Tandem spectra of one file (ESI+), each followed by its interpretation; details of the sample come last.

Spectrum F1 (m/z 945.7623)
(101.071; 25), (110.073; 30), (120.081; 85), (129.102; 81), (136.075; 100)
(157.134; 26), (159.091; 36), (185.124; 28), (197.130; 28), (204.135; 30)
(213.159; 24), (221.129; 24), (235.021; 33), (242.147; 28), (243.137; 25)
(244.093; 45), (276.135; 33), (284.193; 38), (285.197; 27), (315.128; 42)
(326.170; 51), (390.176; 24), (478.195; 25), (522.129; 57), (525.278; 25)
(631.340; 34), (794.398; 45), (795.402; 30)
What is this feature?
Fragments with one fitting formula: 101.071 C4H9N2O+. tR 439 s.

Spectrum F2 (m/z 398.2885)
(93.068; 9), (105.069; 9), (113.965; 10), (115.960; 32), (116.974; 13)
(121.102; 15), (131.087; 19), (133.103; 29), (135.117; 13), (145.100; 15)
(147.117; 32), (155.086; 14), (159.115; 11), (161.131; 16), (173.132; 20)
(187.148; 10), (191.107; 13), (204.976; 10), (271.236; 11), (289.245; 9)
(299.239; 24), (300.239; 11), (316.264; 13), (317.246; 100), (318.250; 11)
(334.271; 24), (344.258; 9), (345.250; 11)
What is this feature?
C22H40NO5+; most likely C22H36O5 as [M+NH4]+. No structure assigned. tR 457 s.
Peak assignments: 93.068 C7H9+; 105.069 C8H9+; 121.102 C9H13+; 131.087 C10H11+; 133.103 C10H13+; 135.117 C10H15+; 145.100 C11H13+; 147.117 C11H15+; 155.086 C12H11+; 159.115 C12H15+; 161.131 C12H17+; 173.132 C13H17+; 187.148 C14H19+; 191.107 C12H15O2+; 299.239 C21H31O+ (loss of CH9NO4); 316.264 C21H34NO+ (loss of CH6O4); 317.246 C21H33O2+ (loss of CH7NO3); 344.258 C22H34NO2+ (loss of 3 H2O)

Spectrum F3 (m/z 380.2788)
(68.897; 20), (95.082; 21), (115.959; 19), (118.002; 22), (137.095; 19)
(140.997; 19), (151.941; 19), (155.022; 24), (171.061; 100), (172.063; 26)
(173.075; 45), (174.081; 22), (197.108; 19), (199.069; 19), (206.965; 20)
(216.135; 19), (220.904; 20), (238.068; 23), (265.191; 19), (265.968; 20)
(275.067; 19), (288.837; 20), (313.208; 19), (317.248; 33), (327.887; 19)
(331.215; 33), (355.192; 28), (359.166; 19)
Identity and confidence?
Best ion formula, uncertain: C22H38NO4+. Another ion of the same compound would help confirm this. Much of the strong signal is not assigned to this ion. tR 463 s.

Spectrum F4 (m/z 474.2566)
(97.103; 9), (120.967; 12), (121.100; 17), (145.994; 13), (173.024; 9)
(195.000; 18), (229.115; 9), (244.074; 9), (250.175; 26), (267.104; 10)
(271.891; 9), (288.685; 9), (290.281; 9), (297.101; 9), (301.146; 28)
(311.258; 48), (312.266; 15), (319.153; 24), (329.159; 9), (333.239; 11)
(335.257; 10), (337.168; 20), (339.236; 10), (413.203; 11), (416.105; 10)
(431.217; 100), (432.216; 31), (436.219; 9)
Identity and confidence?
Likely the lipid LPE 16:1 (C21H42NO7P, [M+Na]+). tR 489 s.
Peak assignments: 97.103 C7H13+; 120.967 C2H2O4P+; 121.100 C9H13+; 250.175 C13H25NNaO2+; 333.239 C19H34NaO3+; 413.203 C19H35NaO6P+ (loss of C2H7NO); 431.217 C19H37NaO7P+ (loss of C2H5N); 432.216 C18H36NNaO7P+ (loss of C3H6)

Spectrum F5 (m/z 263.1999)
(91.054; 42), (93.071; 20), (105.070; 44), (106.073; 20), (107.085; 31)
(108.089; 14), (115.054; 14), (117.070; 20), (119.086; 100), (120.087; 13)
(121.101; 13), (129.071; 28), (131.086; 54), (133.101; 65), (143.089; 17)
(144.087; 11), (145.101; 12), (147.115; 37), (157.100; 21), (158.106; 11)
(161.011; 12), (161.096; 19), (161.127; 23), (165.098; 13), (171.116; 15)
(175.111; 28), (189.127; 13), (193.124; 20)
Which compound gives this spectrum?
Likely the lipid FA 17:3;O (C17H28O3, [M+H-H2O]+). tR 490 s.
Peak assignments: 91.054 C7H7+; 93.071 C7H9+; 105.070 C8H9+; 107.085 C8H11+; 115.054 C9H7+; 117.070 C9H9+; 119.086 C9H11+; 121.101 C9H13+; 129.071 C10H9+; 131.086 C10H11+; 133.101 C10H13+; 145.101 C11H13+; 147.115 C11H15+; 161.096 C11H13O+; 175.111 C12H15O+ (loss of C5H12O); 189.127 C13H17O+ (loss of C4H10O)

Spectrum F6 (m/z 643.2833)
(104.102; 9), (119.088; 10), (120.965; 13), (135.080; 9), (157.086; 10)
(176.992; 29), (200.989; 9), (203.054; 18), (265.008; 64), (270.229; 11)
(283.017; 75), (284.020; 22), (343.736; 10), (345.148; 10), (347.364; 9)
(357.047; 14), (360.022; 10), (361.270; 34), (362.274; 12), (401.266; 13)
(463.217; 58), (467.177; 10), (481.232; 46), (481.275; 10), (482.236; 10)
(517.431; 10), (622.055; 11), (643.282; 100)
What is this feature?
Tentatively the lipid LPI 20:4 (C29H49O12P, [M+Na]+). tR 505 s.
Peak assignments: 135.080 C9H11O+; 157.086 C8H13O3+; 176.992 C3H7NaO5P+; 467.177 C21H33NaO8P+; 481.232 C23H39NaO7P+; 643.282 precursor

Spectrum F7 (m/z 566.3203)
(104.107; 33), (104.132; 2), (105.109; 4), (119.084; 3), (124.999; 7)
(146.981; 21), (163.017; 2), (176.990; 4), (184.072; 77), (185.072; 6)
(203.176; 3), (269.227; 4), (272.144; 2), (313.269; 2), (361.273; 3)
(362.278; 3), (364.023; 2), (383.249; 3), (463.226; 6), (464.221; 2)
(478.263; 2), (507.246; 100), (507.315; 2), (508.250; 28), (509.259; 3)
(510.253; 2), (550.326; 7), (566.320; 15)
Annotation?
Tentatively the lipid LPC 20:4 (C28H50NO7P, [M+Na]+). tR 513 s.
Peak assignments: 104.107 C5H14NO+; 146.981 C2H5NaO4P+; 463.226 C23H37NaO6P+; 507.246 C25H41NaO7P+ (loss of C3H9N); 566.320 precursor

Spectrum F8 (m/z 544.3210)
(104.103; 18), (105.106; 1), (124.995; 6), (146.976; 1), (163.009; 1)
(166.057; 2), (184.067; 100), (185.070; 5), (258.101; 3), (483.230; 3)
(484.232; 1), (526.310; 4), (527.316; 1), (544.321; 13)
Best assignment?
Best ion formula, uncertain: C26H50NNaO7P+. The selected precursor is its M+2 isotope peak. tR 514 s.

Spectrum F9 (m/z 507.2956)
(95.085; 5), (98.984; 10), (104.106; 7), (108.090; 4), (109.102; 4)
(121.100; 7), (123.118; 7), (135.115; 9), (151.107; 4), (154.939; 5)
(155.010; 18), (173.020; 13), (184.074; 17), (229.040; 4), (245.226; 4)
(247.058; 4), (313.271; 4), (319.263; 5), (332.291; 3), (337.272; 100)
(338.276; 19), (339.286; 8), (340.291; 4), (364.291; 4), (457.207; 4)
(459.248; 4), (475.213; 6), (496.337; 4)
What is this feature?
Fragments with one fitting formula: 123.118 C9H15+, 104.106 C5H14NO+. tR 527 s.

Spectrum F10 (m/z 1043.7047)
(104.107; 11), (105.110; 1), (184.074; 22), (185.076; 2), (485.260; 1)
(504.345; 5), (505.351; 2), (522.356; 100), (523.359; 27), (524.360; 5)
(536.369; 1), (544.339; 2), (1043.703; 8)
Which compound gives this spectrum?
The ion is C52H105N2O14P2+. Much of the strong signal is not assigned to this ion. tR 537 s.

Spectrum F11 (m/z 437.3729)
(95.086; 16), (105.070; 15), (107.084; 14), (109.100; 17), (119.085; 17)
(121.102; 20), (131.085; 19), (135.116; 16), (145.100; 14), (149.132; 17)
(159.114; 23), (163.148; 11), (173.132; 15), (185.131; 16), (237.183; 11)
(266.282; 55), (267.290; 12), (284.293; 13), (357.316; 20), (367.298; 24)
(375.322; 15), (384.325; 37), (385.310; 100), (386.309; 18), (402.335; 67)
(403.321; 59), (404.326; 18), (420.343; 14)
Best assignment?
Precursor loses NH3 to 420.343, H2O + NH3 to 402.335. Tentative formulas, best first: C26H49N2O3+, score 0.91. Top candidate: [M+H]+ of C26H48N2O3. If C26H49N2O3+: fragments: 420.343 C26H46NO3+, 402.335 C26H44NO2+, 384.325 C26H42NO+, 375.322 C25H43O2+, 367.298 C21H39N2O3+, 357.316 C25H41O+, 284.293 C18H38NO+, 266.282 C18H36N+, 237.183 C15H25O2+, 185.131 C14H17+, 173.132 C13H17+, 163.148 C12H19+, 159.114 C7H15N2O2+, 149.132 C11H17+, 145.100 C11H13+, 135.116 C10H15+, 131.085 C10H11+, 121.102 C9H13+, 119.085 C9H11+, 109.100 C8H13+, 107.084 C8H11+, 105.070 C8H9+, 95.086 C7H11+. tR 540 s.

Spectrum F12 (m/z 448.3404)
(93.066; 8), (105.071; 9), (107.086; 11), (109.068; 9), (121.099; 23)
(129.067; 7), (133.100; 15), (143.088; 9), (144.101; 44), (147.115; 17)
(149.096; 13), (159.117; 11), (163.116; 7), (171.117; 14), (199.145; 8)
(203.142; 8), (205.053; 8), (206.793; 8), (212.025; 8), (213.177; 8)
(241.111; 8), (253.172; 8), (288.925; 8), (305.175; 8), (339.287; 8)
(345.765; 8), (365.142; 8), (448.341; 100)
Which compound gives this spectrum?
Best ion formula, uncertain: C27H46NO4+. tR 541 s.
Peak assignments: 105.071 C8H9+; 107.086 C8H11+; 133.100 C10H13+; 144.101 C7H14NO2+; 147.115 C11H15+; 149.096 C10H13O+; 159.117 C12H15+; 171.117 C13H15+; 203.142 C14H19O+; 305.175 C18H25O4+; 339.287 C21H39O3+; 448.341 precursor

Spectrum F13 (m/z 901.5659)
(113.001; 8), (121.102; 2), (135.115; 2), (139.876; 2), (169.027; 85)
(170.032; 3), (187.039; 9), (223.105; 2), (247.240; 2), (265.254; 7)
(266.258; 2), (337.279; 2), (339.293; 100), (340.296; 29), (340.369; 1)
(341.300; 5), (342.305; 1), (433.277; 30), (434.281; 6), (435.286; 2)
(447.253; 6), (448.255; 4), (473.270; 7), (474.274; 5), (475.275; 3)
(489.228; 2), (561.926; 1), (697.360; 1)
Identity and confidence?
Best ion formula, uncertain: C49H82NaO13+. Another ion of the same compound would help confirm this. tR 586 s.

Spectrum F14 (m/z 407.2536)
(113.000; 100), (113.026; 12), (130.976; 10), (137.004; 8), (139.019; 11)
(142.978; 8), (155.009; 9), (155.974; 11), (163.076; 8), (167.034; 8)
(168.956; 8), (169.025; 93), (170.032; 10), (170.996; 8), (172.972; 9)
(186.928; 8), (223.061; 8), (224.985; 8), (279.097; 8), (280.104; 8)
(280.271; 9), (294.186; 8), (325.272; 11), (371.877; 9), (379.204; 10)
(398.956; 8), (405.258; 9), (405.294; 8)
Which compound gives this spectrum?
Best ion formula, uncertain: C20H40O6P+. Another ion of the same compound would help confirm this. tR 600 s.
Peak assignments: 113.000 CH6O4P+; 155.009 C3H8O5P+; 163.076 C10H11O2+; 169.025 C4H10O5P+; 279.097 C11H20O6P+; 325.272 C20H37O3+ (loss of H3O3P)

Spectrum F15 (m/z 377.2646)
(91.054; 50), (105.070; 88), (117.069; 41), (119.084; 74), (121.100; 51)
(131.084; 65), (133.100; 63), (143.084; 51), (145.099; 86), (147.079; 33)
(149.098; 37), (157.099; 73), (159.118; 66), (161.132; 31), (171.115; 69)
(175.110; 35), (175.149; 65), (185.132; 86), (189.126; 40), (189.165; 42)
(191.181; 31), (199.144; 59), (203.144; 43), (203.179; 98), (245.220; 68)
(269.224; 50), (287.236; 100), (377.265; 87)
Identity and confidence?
Likely the lipid MG 18:2 (C21H38O4, [M+Na]+). Another ion of the same compound would help confirm this. tR 612 s.
Peak assignments: 91.054 C7H7+; 105.070 C8H9+; 133.100 C10H13+; 159.118 C12H15+; 161.132 C12H17+; 175.149 C13H19+; 189.165 C14H21+; 191.181 C14H23+; 203.144 C14H19O+; 377.265 precursor

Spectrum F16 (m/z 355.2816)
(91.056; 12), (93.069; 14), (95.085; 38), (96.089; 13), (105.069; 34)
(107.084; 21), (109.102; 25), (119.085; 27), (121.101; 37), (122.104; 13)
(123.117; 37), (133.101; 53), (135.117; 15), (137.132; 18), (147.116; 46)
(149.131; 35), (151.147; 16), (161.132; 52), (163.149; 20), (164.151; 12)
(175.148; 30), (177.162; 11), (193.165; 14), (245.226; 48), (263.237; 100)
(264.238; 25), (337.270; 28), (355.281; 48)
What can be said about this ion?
C21H39O4+; most likely C21H38O4 as [M+H]+. No structure assigned. tR 613 s.
Peak assignments: 93.069 C7H9+; 95.085 C7H11+; 105.069 C8H9+; 107.084 C8H11+; 109.102 C8H13+; 119.085 C9H11+; 121.101 C9H13+; 123.117 C9H15+; 133.101 C10H13+; 135.117 C10H15+; 137.132 C10H17+; 147.116 C11H15+; 149.131 C11H17+; 151.147 C11H19+; 161.132 C12H17+; 163.149 C12H19+; 175.148 C13H19+; 177.162 C13H21+; 245.226 C18H29+; 263.237 C18H31O+ (loss of C3H8O3); 337.270 C21H37O3+ (loss of H2O); 355.281 precursor

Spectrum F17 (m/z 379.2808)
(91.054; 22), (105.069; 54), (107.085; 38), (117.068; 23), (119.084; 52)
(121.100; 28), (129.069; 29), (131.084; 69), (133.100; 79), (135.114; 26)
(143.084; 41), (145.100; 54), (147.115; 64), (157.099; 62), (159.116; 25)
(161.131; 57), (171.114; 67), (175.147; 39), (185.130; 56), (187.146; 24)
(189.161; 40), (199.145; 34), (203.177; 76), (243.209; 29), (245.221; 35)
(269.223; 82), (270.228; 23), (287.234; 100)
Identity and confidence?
C23H39O4+; most likely C23H38O4 as [M+H]+. No structure assigned. Class: Glycerolipids. tR 615 s.
Peak assignments: 91.054 C7H7+; 105.069 C8H9+; 107.085 C8H11+; 117.068 C9H9+; 119.084 C9H11+; 121.100 C9H13+; 129.069 C10H9+; 131.084 C10H11+; 133.100 C10H13+; 143.084 C11H11+; 145.100 C11H13+; 147.115 C11H15+; 157.099 C12H13+; 159.116 C12H15+; 161.131 C12H17+; 175.147 C13H19+; 185.130 C14H17+; 187.146 C14H19+; 199.145 C15H19+; 203.177 C15H23+; 243.209 C18H27+; 269.223 C20H29+; 287.234 C20H31O+ (loss of C3H8O3)

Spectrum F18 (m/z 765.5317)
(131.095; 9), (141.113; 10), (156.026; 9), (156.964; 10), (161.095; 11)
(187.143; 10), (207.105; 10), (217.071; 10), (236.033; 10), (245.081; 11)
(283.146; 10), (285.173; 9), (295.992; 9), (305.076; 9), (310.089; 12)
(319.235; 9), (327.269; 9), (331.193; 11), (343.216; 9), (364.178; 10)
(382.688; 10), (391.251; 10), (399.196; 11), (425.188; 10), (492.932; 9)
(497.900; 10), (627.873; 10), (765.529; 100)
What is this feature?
Best ion formula, uncertain: C42H79NaO8P+. Another ion of the same compound would help confirm this. tR 620 s.

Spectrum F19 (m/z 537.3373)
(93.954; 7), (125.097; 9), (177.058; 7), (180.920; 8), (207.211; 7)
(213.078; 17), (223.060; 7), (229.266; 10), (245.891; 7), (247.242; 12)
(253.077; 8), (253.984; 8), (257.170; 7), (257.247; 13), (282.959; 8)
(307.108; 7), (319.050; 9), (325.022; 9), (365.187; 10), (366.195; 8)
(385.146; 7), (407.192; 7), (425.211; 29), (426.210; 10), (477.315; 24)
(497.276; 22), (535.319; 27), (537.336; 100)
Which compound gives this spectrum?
Precursor loses C2H4O2 to 477.315. tR 696 s.

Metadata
Source: Homo sapiens
Acquired on: maXis
Sample: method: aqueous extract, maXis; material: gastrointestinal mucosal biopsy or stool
Study: Human dataset
